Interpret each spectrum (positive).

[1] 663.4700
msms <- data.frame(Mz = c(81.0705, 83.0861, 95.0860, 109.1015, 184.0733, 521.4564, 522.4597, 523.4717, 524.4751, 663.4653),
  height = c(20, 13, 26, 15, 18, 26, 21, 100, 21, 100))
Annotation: Fragments with one fitting formula: 109.1015 C8H13+, 95.0860 C7H11+, 83.0861 C6H11+, 81.0705 C6H9+. Observed at 5.6 min.

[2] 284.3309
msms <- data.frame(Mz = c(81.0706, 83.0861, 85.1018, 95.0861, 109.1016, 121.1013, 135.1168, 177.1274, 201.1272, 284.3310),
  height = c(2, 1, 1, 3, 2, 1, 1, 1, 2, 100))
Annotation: Ion formula C19H42N+; adduct and structure open. Observed at 5.7 min.

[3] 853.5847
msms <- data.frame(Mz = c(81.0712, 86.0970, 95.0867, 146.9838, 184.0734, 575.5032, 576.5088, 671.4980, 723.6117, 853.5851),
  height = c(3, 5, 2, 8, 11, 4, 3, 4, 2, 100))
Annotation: Fragments with one fitting formula: 86.0970 C5H12N+. Observed at 5.7 min.

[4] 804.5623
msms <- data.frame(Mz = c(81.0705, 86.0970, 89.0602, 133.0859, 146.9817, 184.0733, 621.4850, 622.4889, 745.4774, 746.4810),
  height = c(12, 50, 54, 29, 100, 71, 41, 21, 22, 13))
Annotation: Fragments with one fitting formula: 89.0602 C4H9O2+, 86.0970 C5H12N+, 81.0705 C6H9+. Commonly read as 89.0602 (polyethylene glycol unit), though other structures fit. Observed at 5.7 min.

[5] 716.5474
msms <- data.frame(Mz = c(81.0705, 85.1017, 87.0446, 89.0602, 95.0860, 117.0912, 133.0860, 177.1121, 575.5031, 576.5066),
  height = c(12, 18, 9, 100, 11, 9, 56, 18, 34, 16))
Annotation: Fragments with one fitting formula: 95.0860 C7H11+, 89.0602 C4H9O2+, 87.0446 C4H7O2+, 85.1017 C6H13+, 81.0705 C6H9+. Commonly read as 89.0602 (polyethylene glycol unit), though other structures fit. Observed at 5.7 min.

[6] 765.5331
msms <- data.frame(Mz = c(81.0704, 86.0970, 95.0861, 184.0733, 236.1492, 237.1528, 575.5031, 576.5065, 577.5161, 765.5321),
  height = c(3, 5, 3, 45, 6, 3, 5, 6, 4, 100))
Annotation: Fragments with one fitting formula: 95.0861 C7H11+, 86.0970 C5H12N+, 81.0704 C6H9+. Observed at 5.7 min.

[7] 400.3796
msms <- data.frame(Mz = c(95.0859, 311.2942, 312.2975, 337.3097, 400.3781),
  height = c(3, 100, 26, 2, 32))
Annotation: [M]+ of C24H50NO3; a weak lead is 2-hydroxyethyl-dimethyl-(2-octadecanoyloxyethyl)azanium, CCCCCCCCCCCCCCCCCC(=O)OCC[N+](C)(C)CCO or something close to it. Confidence 0.59. Observed at 5.7 min.
Peak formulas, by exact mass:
  311.2942 C20H39O2+ (loss of C4H11NO)
  400.3781 C24H50NO3+ (precursor)
Ranked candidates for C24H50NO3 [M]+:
  0.59 2-hydroxyethyl-dimethyl-(2-octadecanoyloxyethyl)azanium, CCCCCCCCCCCCCCCCCC(=O)OCC[N+](C)(C)CCO
  0.41 none of these

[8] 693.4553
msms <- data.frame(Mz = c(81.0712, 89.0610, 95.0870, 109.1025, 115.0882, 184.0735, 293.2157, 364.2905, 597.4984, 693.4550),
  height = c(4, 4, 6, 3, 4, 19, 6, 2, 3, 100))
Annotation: No confident match or formula. Observed at 5.8 min.

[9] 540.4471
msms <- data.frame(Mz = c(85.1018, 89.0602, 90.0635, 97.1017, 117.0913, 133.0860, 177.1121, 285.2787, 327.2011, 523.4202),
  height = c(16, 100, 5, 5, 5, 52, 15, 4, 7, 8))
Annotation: [M+NH4]+ of C28H58O8; a weak lead is CCCCCCCCCCCCCCOCCOCCOCCOCCOCCOCCOCCO or something close to it. Likely class: Organooxygen compounds. Confidence 0.53. Observed at 5.8 min.
Peak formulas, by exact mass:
  85.1018 C6H13+
  97.1017 C7H13+
  117.0913 C6H13O2+
  285.2787 C18H37O2+
  327.2011 C14H31O8+
  523.4202 C28H59O8+ (loss of NH3)
Ranked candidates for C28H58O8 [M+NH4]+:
  0.53 CCCCCCCCCCCCCCOCCOCCOCCOCCOCCOCCOCCO
  0.47 none of these

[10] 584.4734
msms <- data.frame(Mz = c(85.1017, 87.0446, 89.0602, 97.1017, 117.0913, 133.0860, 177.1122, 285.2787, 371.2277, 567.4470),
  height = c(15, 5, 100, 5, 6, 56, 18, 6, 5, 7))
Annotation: [M+NH4]+ of C30H62O9; a weak lead is CCCCCCCCCCCCCCOCCOCCOCCOCCOCCOCCOCCOCCO or something close to it. Confidence 0.65. Observed at 5.8 min.
Peak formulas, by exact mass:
  85.1017 C6H13+
  87.0446 C4H7O2+
  89.0602 C4H9O2+
  97.1017 C7H13+
  117.0913 C6H13O2+
  133.0860 C6H13O3+
  177.1122 C8H17O4+
  285.2787 C18H37O2+
  371.2277 C16H35O9+
  567.4470 C30H63O9+ (loss of NH3)
Ranked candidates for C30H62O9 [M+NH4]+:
  0.65 CCCCCCCCCCCCCCOCCOCCOCCOCCOCCOCCOCCOCCO
  0.35 none of these

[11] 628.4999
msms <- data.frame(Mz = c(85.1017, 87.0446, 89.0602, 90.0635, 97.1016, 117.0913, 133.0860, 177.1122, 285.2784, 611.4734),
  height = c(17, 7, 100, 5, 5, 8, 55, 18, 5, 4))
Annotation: [M+NH4]+ of C32H66O10; a weak lead is CCCCCCCCCCCCCCOCCOCCOCCOCCOCCOCCOCCOCCOCCO or something close to it. Likely class: Organooxygen compounds. Confidence 0.62. Observed at 5.8 min.
Peak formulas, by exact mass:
  85.1017 C6H13+
  87.0446 C4H7O2+
  89.0602 C4H9O2+
  97.1016 C7H13+
  117.0913 C6H13O2+
  133.0860 C6H13O3+
  177.1122 C8H17O4+
  285.2784 C18H37O2+
  611.4734 C32H67O10+ (loss of NH3)
Ranked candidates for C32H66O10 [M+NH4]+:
  0.62 CCCCCCCCCCCCCCOCCOCCOCCOCCOCCOCCOCCOCCOCCO
  0.38 none of these

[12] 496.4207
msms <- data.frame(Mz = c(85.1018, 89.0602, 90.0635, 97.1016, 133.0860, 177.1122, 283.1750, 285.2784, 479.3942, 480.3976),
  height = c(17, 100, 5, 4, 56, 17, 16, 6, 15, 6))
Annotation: [M+NH4]+ of C26H54O7; a weak lead is 3,6,9,12,15,18-Hexaoxadotriacontan-1-ol, CCCCCCCCCCCCCCOCCOCCOCCOCCOCCOCCO or something close to it. Confidence 0.59. Observed at 5.8 min.
Peak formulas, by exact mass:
  85.1018 C6H13+
  97.1016 C7H13+
  283.1750 C12H27O7+
  479.3942 C26H55O7+ (loss of NH3)
Ranked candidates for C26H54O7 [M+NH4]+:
  0.59 3,6,9,12,15,18-Hexaoxadotriacontan-1-ol, CCCCCCCCCCCCCCOCCOCCOCCOCCOCCOCCO
  0.41 none of these

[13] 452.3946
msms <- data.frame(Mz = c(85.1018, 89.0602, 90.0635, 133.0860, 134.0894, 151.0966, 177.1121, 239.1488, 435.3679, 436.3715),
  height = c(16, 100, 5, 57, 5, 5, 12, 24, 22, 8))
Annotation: [M+NH4]+ of C24H50O6; a weak lead is CCCCCCCCCCCCCCOCCOCCOCCOCCOCCO or something close to it. Likely class: Organooxygen compounds. Confidence 0.55. Observed at 5.8 min.
Peak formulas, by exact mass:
  85.1018 C6H13+
  151.0966 C6H15O4+
  239.1488 C10H23O6+
  435.3679 C24H51O6+ (loss of NH3)
Ranked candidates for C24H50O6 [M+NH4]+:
  0.55 CCCCCCCCCCCCCCOCCOCCOCCOCCOCCO
  0.45 none of these

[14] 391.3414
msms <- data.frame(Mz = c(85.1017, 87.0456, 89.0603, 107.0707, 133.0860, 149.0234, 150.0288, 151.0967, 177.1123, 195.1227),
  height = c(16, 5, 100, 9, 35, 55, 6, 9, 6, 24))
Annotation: Likely 2-[2-[2-(2-tetradecoxyethoxy)ethoxy]ethoxy]ethanol, CCCCCCCCCCCCCCOCCOCCOCCOCCO or a close isomer (C22H46O5, [M+H]+). Confidence 0.70. Observed at 5.8 min.
Peak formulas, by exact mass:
  85.1017 C6H13+
  107.0707 C4H11O3+
  151.0967 C6H15O4+
  195.1227 C8H19O5+ (loss of C14H28)
Ranked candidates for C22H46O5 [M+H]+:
  0.70 2-[2-[2-(2-tetradecoxyethoxy)ethoxy]ethoxy]ethanol, CCCCCCCCCCCCCCOCCOCCOCCOCCO
  0.30 none of these

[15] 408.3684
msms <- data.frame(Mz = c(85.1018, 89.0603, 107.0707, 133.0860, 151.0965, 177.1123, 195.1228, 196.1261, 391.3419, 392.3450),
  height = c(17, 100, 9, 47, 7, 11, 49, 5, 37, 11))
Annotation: [M+NH4]+ of C22H46O5; a weak lead is 2-[2-[2-(2-tetradecoxyethoxy)ethoxy]ethoxy]ethanol, CCCCCCCCCCCCCCOCCOCCOCCOCCO or something close to it. Likely class: Organooxygen compounds. Confidence 0.69. Observed at 5.8 min.
Peak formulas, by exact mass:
  85.1018 C6H13+
  107.0707 C4H11O3+
  151.0965 C6H15O4+
  195.1228 C8H19O5+
  391.3419 C22H47O5+ (loss of NH3)
Ranked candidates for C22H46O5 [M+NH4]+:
  0.69 2-[2-[2-(2-tetradecoxyethoxy)ethoxy]ethoxy]ethanol, CCCCCCCCCCCCCCOCCOCCOCCOCCO
  0.31 none of these

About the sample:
Organism or sample type: Zea mays
Instrument: Q-Exactive
Run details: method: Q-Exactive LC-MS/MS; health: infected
Project: 3D-Maize I
MassIVE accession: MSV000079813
